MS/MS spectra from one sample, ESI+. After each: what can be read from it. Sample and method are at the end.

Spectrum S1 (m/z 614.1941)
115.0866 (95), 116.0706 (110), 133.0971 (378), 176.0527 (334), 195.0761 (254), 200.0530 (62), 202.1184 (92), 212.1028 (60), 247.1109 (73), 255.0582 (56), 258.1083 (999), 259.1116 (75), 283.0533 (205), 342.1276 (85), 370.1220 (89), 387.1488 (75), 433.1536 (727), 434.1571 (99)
Low-mass fragments fit 133.0971 C5H13N2O2+, 116.0706 C5H10NO2+, 115.0866 C5H11N2O+. Retention 1.5 min.

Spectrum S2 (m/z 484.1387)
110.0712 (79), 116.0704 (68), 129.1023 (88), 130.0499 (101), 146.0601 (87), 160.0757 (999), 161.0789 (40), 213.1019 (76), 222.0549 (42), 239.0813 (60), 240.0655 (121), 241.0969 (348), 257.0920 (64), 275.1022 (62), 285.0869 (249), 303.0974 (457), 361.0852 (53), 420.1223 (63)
Low-mass fragments fit 130.0499 C5H8NO3+, 116.0704 C5H10NO2+, 110.0712 C5H8N3+. Tentative formulas, best first: C20H26N3O9S+ (100% of fragment height). Retention 1.8 min.

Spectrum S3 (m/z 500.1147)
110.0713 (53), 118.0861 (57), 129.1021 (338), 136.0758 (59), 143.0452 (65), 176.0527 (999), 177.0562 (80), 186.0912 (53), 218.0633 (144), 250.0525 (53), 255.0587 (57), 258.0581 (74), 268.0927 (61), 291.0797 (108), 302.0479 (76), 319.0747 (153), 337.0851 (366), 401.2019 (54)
Low-mass fragments fit 143.0452 C5H7N2O3+, 136.0758 C8H10NO+, 118.0861 C5H12NO2+. Retention 1.7 min.

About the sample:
Sample origin: Streptomyces sp.
Acquired on: Q Exactive
Extract: methanol
Material: culture extract
Time: 14 days
Method: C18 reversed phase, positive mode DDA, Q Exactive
Medium: ISP-2 agar
Study: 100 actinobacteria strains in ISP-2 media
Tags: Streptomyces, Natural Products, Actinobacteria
